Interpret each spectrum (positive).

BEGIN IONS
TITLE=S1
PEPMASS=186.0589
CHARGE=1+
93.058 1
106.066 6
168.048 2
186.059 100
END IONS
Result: Tentative composition C8H12NO2S+. The call may need more than this one scan. Retention 180 s. CE 30.
Fragment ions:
- 186.059 precursor
- 168.048 C8H10NOS+ loss of H2O
- 106.066 C7H8N+ loss of CH4O2S
- 93.058 C6H7N+•

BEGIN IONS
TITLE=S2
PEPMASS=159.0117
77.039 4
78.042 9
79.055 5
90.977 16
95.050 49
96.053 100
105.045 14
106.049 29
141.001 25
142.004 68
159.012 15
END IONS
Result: The ion is C6H7O3S+. Much of the strong signal is not assigned to this ion. The spectrum may be mixed. Retention 180 s. CE 30.

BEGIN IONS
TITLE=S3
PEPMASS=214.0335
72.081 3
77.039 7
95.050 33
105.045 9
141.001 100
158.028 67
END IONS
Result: Unknown. The spectrum may be mixed. Retention 180 s. CE 30.

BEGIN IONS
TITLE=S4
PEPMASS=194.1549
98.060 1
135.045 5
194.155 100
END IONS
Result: The ion is C12H20NO+. Possibly formed in the source. Retention 181 s. CE 30.

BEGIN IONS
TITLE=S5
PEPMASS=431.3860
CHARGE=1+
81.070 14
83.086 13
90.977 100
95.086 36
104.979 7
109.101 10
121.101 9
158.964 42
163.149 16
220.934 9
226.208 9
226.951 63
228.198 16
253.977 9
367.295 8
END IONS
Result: Small ions: 163.149 C12H19+, 121.101 C9H13+, 109.101 C8H13+, 95.086 C7H11+, 83.086 C6H11+, 81.070 C6H9+. Retention 181 s. CE 30.

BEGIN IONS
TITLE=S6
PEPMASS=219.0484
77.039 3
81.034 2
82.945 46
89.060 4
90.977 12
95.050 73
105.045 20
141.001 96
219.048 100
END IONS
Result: [M+H]+ of C12H10O2S, probably Diphenylsulfone, O=S(=O)(c1ccccc1)c1ccccc1. Likely class: Benzene and substituted derivatives. Retention 182 s. CE 30.
Structure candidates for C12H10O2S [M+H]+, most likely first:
- Diphenylsulfone, O=S(=O)(c1ccccc1)c1ccccc1 (0.86)
- not listed (0.14)
Fragment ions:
- 219.048 precursor
- 141.001 C6H5O2S+ loss of C6H6
- 95.050 C6H7O+

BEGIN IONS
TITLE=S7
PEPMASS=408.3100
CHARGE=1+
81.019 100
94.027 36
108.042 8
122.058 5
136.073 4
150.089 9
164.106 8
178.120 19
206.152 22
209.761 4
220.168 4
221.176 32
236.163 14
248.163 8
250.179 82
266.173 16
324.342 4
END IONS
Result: Tentative formulas, best first: C22H43NNaO4+ 0.10. Retention 182 s. CE 30.

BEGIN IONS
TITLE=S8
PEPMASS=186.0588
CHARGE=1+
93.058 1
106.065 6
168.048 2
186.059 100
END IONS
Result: Tentative composition C8H12NO2S+. The call may need more than this one scan. Retention 182 s. CE 30.
Fragment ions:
- 186.059 precursor
- 168.048 C8H10NOS+ loss of H2O
- 106.065 C7H8N+ loss of CH4O2S
- 93.058 C6H7N+•

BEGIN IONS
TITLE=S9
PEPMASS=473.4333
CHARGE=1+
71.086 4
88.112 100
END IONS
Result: Tentative formulas, best first: C27H57N2O4+ 0.87. Under C27H57N2O4+: assigned ions: 88.112 C5H14N+, 71.086 C5H11+. Retention 183 s. CE 30.

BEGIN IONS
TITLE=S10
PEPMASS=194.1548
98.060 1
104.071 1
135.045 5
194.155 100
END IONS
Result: The ion is C12H20NO+. Possibly formed in the source. Retention 183 s. CE 30.

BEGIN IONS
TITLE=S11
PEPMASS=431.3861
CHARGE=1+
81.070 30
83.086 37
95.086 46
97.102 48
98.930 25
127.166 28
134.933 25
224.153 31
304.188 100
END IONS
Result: Small ions: 97.102 C7H13+, 95.086 C7H11+, 83.086 C6H11+, 81.070 C6H9+. Retention 184 s. CE 30.

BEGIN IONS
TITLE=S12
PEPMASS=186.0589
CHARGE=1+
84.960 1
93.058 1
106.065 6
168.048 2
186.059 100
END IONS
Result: Tentative composition C8H12NO2S+. The call may need more than this one scan. Retention 185 s. CE 30.
Fragment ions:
- 186.059 precursor
- 168.048 C8H10NOS+ loss of H2O
- 106.065 C7H8N+ loss of CH4O2S
- 93.058 C6H7N+•

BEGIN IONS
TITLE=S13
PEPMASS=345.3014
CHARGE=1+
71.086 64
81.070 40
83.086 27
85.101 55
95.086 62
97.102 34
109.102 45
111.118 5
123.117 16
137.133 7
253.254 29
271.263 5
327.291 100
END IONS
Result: Likely the lipid MG 17:0 (C20H40O4, [M+H]+). Retention 186 s. CE 30.
Fragment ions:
- 327.291 C20H39O3+ loss of H2O
- 253.254 C17H33O+ loss of C3H8O3
- 137.133 C10H17+
- 123.117 C9H15+
- 111.118 C8H15+
- 109.102 C8H13+
- 97.102 C7H13+
- 95.086 C7H11+
- 85.101 C6H13+
- 83.086 C6H11+
- 81.070 C6H9+
- 71.086 C5H11+

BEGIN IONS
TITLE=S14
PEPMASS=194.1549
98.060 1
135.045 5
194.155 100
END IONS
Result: The ion is C12H20NO+. Possibly formed in the source. Retention 186 s. CE 30.

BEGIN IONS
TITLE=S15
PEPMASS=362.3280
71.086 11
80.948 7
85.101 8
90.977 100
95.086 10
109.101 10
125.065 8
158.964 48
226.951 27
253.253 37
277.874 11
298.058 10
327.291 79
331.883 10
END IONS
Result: The ion is C20H44NO4+. Much of the strong signal is not assigned to this ion. Retention 186 s. CE 30.

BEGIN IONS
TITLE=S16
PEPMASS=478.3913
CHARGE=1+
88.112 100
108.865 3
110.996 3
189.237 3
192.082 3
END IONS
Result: Tentative composition C29H52NO4+. Likely class: Steroids and steroid derivatives. Retention 187 s. CE 30.
Fragment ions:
- 88.112 C5H14N+

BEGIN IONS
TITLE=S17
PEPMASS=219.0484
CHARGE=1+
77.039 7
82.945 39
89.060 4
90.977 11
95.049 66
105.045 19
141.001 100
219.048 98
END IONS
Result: [M+H]+ of C12H10O2S, probably Diphenylsulfone, O=S(=O)(c1ccccc1)c1ccccc1. Likely class: Benzene and substituted derivatives. Retention 187 s. CE 30.
Structure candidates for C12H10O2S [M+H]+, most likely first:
- Diphenylsulfone, O=S(=O)(c1ccccc1)c1ccccc1 (0.87)
- not listed (0.13)
Fragment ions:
- 219.048 precursor
- 141.001 C6H5O2S+ loss of C6H6
- 95.049 C6H7O+
- 77.039 C6H5+ phenyl

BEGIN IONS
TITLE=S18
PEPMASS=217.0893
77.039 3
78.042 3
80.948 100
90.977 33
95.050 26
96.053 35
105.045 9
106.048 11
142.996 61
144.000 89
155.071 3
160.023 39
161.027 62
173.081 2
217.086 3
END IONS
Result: Losses from the precursor: C4H8 to 161.027. Small ions: 95.050 C6H7O+. Retention 187 s. CE 30.

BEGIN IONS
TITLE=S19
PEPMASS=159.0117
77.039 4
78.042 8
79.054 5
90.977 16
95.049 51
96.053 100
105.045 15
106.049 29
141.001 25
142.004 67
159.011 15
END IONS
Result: The ion is C6H7O3S+. Much of the strong signal is not assigned to this ion. The spectrum may be mixed. Retention 187 s. CE 30.

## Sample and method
Organism or sample type: Homo sapiens
Acquired on: Thermo Q Exactive Plus Orbitrap
Study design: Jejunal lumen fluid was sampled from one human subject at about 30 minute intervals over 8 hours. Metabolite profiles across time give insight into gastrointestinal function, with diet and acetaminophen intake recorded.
Time: time point 9
Material: jejunum lumen supernatant
Method: CSH, positive mode
Sample: factor: Time point 9
Project: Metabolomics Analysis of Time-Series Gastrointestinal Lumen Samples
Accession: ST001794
